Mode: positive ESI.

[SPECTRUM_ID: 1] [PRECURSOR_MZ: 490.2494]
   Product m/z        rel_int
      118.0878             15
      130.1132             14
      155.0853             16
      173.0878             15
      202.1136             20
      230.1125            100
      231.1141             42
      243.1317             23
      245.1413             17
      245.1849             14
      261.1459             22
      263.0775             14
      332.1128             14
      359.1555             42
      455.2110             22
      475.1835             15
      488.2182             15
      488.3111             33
Losses from the precursor: H2O + NH3 to 455.2110. By mass alone: 155.0853 C12H11+. Observed at 170 s.

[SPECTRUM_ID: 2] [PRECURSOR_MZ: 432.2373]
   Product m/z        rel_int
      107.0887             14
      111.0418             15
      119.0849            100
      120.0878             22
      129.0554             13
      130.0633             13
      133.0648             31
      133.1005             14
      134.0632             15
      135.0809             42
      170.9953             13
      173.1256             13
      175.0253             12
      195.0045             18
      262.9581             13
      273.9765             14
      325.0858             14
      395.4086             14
Tentative composition C24H34NO6+. Observed at 342 s.

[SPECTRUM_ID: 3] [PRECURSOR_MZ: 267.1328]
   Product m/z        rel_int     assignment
      101.1090              6
      107.0517             11
      110.0694              8
      120.0814            100      C8H10N+
      121.0834              7
      129.1025             10    C6H13N2O+
      130.0838              9
      135.0433              6      C8H7O2+
      137.0358              6
      141.1044             10
      145.0202              6
      150.0544              6     C8H8NO2+
      158.0938             10
      171.0292              6
      171.0838              8
      199.1207              8
      208.1494              6
      225.0983              6
Tentative composition C13H19N2O4+. Class: Carboxylic acids and derivatives. Observed at 83 s.

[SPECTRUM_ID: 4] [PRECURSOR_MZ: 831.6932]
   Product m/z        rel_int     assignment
      104.1074             18     C5H14NO+
      120.0812              8      C8H10N+
      121.1006              9       C9H13+
      125.0035              8
      184.0721            100
      184.1314              8   C10H18NO2+
      202.0766             11
      229.1187              8
      242.1467              9
      251.1376              8  C13H19N2O3+
      259.1024              8
      344.1860              9
      421.2267              8
      437.1910             16
      438.1929             11
      502.2935              8
      512.2171              9
      518.3162              8
Tentative composition C47H96N2O7P+. Observed at 377 s.

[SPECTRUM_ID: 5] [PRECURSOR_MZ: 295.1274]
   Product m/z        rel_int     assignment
      102.0549             15     C4H8NO2+
      104.0523             16
      110.0741             16
      113.0470             12
      120.0805            100      C8H10N+
      121.0854             12
      130.0849             21    C6H12NO2+
      131.0501             13
      136.0718             29
      147.1117             21   C6H15N2O2+
      165.0530             21      C9H9O3+
      181.0935             17
      185.0931             15
      186.0966             15
      197.1033             18  C10H15NO3+•
      199.1206             14
      246.1570             14
      252.9684             13
C14H19N2O5+; most likely C14H18N2O5 as [M+H]+. No structure assigned. Class: Carboxylic acids and derivatives. Observed at 93 s.
Ranked candidates for C14H18N2O5 [M+H]+: Glutamylphenylalanine, NC(CCC(=O)NC(Cc1ccccc1)C(=O)O)C(=O)O (0.10) | CC(=O)NC(CO)C(=O)NC(Cc1ccccc1)C(=O)O (0.05) | not listed (0.85)

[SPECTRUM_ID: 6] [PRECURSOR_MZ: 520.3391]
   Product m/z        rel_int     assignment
       86.0991             12
       95.0153             12
      121.9948             10
      129.0970             18
      144.0856             10
      173.1229             10
      184.0727            100
      185.0731              9
      213.0881             10    C7H18O5P+
      219.0754             10
      235.1239             10
      265.2646             11
      278.1578             11
      299.1069             11
      304.9176             10
      335.0060             10
      339.2882             12    C21H39O3+
      385.4732              9
Tentative composition C26H51NO7P+. Class: Glycerophospholipids. Observed at 343 s.

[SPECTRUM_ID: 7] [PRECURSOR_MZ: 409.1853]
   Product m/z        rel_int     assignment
      129.1039             17
      132.0809              9      C9H10N+
      146.0593             33      C9H8NO+
      167.0412              9
      183.1189             11
      188.0690            100   C11H10NO2+
      188.1047             10
      189.0823             12
      205.0961             34  C11H13N2O2+
      225.1161             10
      253.0949             10  C15H13N2O2+
      254.9833             10
      256.1655             11
      256.9807             12
      274.0128             15
      274.9086             10
      285.0399             13
      311.2649             12
C22H25N4O4+; most likely C22H24N4O4 as [M+H]+. No structure assigned. Observed at 90 s.

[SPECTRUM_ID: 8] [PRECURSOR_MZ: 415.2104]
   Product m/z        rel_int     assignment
      107.0864             17
      108.0790              8
      112.0895              7
      119.0858            100       C9H11+
      120.0881             17
      133.0647             13       C9H9O+
      135.0835             20
      136.0840              8
      145.0967              6
      163.0777              8
      189.1283              9
      199.1121              6     C14H15O+
      223.0775              7
      236.0852              7
      271.1245              7
      273.0756              7    C15H13O5+
      279.1402              7
      327.1464              9
Tentative composition C24H31O6+. This scan alone may not settle the call. Observed at 330 s.
Ranked candidates: Gelomulide O, CC(=O)OC1CC(OC(C)=O)C2(C)C(CCC34OC3C3=C(C)C(=O)OC3CC42)C1(C)C as [M+H-H2O]+ (0.15) | Dimethyldibenzylidene sorbitol, Cc1ccc(C2OC3COC(c4ccc(C)c(C)c4)OC3C(C(O)CO)O2)cc1C as [M+H]+ (0.13) | not listed (0.72)

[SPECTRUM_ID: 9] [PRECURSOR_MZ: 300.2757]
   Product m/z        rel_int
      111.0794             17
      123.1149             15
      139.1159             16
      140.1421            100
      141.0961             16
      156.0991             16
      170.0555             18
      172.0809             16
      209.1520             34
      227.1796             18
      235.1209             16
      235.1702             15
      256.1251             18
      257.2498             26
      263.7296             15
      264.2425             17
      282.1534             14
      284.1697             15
Unknown. Observed at 274 s.

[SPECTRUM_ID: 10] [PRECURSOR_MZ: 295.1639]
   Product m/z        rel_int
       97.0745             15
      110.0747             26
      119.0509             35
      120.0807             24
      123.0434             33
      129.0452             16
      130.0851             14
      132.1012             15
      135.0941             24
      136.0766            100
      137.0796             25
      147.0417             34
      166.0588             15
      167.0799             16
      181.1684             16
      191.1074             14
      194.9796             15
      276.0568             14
Tentative composition C15H23N2O4+. Observed at 160 s.

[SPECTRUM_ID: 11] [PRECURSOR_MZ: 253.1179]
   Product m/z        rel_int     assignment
       93.0474              5
      103.0549             17        C8H7+
      104.0555              5
      105.0728              5
      106.0797              6
      110.0698              7
      115.0831              5
      117.9950              7
      120.0809            100      C8H10N+
      121.0822             14
      122.0916              6
      129.1011             15    C6H13N2O+
      131.0697              5     C6H11O3+
      147.1141              5
      166.0828              7
      172.0890              5
      176.0809              6
      182.1438              5
Tentative composition C12H17N2O4+. Class: Carboxylic acids and derivatives. Observed at 68 s.

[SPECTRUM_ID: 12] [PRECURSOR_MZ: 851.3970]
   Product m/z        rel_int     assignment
      104.0534             19
      135.0063             13
      169.1289             13
      172.1098             16
      173.1257             12
      184.0708             14
      185.1669             16
      207.0781             13
      263.1393             14   C17H20NaO+
      301.1840             12
      334.7736             14
      437.1936            100
      438.1919             30  C31H27NaO+•
      457.2299             12  C28H34NaO4+
      498.2592             16
      782.3998             20
      807.9981             15
      809.0017             18
Tentative composition C48H60NaO12+. Another ion of the same compound would help confirm this. Observed at 324 s.

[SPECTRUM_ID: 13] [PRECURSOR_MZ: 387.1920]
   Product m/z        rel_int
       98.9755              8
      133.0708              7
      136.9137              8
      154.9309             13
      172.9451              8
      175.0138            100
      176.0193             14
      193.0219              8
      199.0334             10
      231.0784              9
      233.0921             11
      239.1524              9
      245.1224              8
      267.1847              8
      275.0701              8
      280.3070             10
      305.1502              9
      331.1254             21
Unassigned. Observed at 354 s.

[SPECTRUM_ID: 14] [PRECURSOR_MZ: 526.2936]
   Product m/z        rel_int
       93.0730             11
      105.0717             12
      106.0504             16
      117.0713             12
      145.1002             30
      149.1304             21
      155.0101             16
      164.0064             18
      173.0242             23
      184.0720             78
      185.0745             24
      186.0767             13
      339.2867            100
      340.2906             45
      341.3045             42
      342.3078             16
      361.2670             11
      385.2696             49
By mass alone: 145.1002 C11H13+, 106.0504 C3H8NO3+. Observed at 380 s.

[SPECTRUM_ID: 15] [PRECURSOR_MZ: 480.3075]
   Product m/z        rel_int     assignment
       95.0869             12
       97.0627              8
      119.0835              8
      120.0782              9
      121.1020             13
      123.1161             10       C9H15+
      125.0961              8      C8H13O+
      135.1182             14
      149.1308             11      C11H17+
      155.0101             11     C3H8O5P+
      184.0744             23
      231.1751              8     C16H23O+
      299.2550              8    C18H35O3+
      308.2945             13    C20H38NO+
      337.2722             87    C21H37O3+
      338.2762             18
      339.2887            100    C21H39O3+
      340.2914             17
Tentative composition C23H47NO7P+. Class: Glycerophospholipids. Observed at 380 s.

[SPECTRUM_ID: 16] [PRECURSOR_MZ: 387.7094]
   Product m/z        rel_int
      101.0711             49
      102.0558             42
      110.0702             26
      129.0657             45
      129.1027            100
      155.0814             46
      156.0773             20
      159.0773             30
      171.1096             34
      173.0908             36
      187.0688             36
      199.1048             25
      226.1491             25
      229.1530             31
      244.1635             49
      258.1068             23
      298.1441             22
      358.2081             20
By mass alone: 129.1027 C6H13N2O+, 110.0702 C5H8N3+, 101.0711 C4H9N2O+. Possible markers: 110.0702 (histidine immonium). Observed at 189 s.

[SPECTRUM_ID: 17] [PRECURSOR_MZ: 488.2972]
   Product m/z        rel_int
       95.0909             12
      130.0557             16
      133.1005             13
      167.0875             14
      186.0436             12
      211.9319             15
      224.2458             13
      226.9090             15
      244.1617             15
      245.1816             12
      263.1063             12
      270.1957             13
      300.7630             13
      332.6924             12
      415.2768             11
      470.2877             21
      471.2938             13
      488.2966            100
Tentative composition C26H43NNaO6+. This scan alone may not settle the call. Much of the strong signal is not assigned to this ion. Observed at 308 s.

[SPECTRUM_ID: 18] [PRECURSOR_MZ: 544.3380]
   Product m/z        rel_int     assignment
      104.1066             16     C5H14NO+
      107.0920              7
      110.0720              9
      119.0853              7       C9H11+
      120.9652              8
      124.9985              9     C2H6O4P+
      129.0520              7
      146.9816             19
      178.1682              6
      184.0741            100
      185.0782              9
      207.9961             10
      258.1132              9   C15H16NO3+
      263.0711              7
      337.2703             10    C21H37O3+
      339.2865             11    C21H39O3+
      361.2730             13    C23H37O3+
      542.3188              7
C28H51NO7P+; most likely C28H50NO7P as [M+H]+. No structure assigned. Class: Glycerophospholipids. Observed at 373 s.

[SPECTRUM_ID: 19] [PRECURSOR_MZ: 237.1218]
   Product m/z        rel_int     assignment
       97.9914              9
      102.0547             12     C4H8NO2+
      103.0561             12
      110.0716             12
      120.0800            100      C8H10N+
      121.0852             12
      122.0785              9
      135.0041              8
      136.0694              9
      136.9279              9
      138.9123              9
      146.0924             10
      160.9979              9
      166.0820             10
      176.0869             10
      197.9360             12
      216.0323              9
      220.1304              9
C12H17N2O3+; most likely C12H16N2O3 as [M+H]+. No structure assigned. Class: Carboxylic acids and derivatives. Observed at 77 s.
Ranked candidates for C12H16N2O3 [M+H]+: beta-Ala-Phe, NCCC(=O)NC(Cc1ccccc1)C(=O)O (0.18) | Ala-phe, CC(N)C(=O)NC(Cc1ccccc1)C(=O)O (0.05) | 2-(ethylcarbamoylamino)-3-phenylpropanoic acid, CCNC(=O)NC(Cc1ccccc1)C(=O)O (0.03) | not listed (0.74)

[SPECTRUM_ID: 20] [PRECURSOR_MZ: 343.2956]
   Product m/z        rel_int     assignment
      109.1006             11       C8H13+
      110.0720              8
      113.0407              6
      115.0574              7
      119.0858              7       C9H11+
      183.1760             15
      193.0884              6
      210.0149              7
      227.1261              8
      240.2310            100    C15H30NO+
      240.2946              8
      241.0996              6
      241.2340             19
      254.0224              9
      255.1087              6
      267.1688              7
      268.9133              6
      271.0854              7
Tentative composition C19H39N2O3+. Observed at 328 s.

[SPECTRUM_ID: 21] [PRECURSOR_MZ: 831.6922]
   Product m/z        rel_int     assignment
      116.0682              9
      120.0819              9
      136.9208             12
      147.1127              9   C6H15N2O2+
      184.0728            100
      185.0852             17
      187.1407             10
      194.9990              9
      215.1419             25     C15H19O+
      234.1193             14
      322.1464              9
      340.1856              9  C14H31NO6P+
      342.2015              9  C14H33NO6P+
      437.1912             13
      604.9961              9
      701.3797              9
      777.3424              9
      831.6812             13
Probably SM 42:0;O4, C47H97N2O8P, as [M+H-H2O]+. This scan alone may not settle the call. Observed at 317 s.

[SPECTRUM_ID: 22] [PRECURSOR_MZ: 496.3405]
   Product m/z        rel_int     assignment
       97.0647              5       C6H9O+
      117.0704              6        C9H9+
      123.1194              6
      129.0987              7
      184.0731            100
      185.0731              8
      186.0841              6
      199.1038              6
      232.1222              6
      251.1473              5
      272.9673              7
      273.1283              6
      284.0908              5
      306.9799              6
      373.2005              6
      381.2000              6   C17H34O7P+
      437.1889             19
      438.2028             10
The ion is C24H51NO7P+. Class: Glycerophospholipids. This scan alone may not settle the call. Observed at 363 s.

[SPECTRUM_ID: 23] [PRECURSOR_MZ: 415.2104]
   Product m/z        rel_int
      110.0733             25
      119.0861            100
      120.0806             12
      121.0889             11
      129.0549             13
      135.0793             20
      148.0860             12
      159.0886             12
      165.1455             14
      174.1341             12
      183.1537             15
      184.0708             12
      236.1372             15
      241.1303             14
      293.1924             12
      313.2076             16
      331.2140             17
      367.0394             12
By mass alone: 129.0549 C6H9O3+, 120.0806 C8H10N+, 119.0861 C9H11+. Observed at 301 s.

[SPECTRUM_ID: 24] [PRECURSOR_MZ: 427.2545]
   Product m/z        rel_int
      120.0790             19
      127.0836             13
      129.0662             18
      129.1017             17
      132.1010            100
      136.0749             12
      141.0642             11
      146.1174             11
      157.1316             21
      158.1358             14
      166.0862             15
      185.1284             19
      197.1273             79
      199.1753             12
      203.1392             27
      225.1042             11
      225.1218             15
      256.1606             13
By mass alone: 146.1174 C7H16NO2+. Observed at 254 s.

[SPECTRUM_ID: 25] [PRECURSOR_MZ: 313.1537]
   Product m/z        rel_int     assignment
       98.0595             13      C5H8NO+
      110.0704             15
      120.0810            100      C8H10N+
      121.0834             13
      129.1028             13    C6H13N2O+
      130.0636             14       C9H8N+
      132.0808             42      C9H10N+
      136.0746             20     C8H10NO+
      142.0631             18
      146.0585             24      C9H8NO+
      149.0624             16
      155.0757             11
      156.0771             20
      159.0911             20    C10H11N2+
      167.0952             10
      170.0620             17
      188.0685             43   C11H10NO2+
      252.1216             12
C18H21N2O3+; most likely C18H20N2O3 as [M+H]+. No structure assigned. Observed at 228 s.
Ranked candidates for C18H20N2O3 [M+H]+: Phe-Phe, NC(Cc1ccccc1)C(=O)NC(Cc1ccccc1)C(=O)O (0.49) | not listed (0.51)

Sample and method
Organism: Homo sapiens
MS platform: maXis
Clinical group: cystic fibrosis
Material: cystic fibrosis sputum
Treatment: uncultured sputum
Dataset: WinCF pH Experiment Dec 2015
Repository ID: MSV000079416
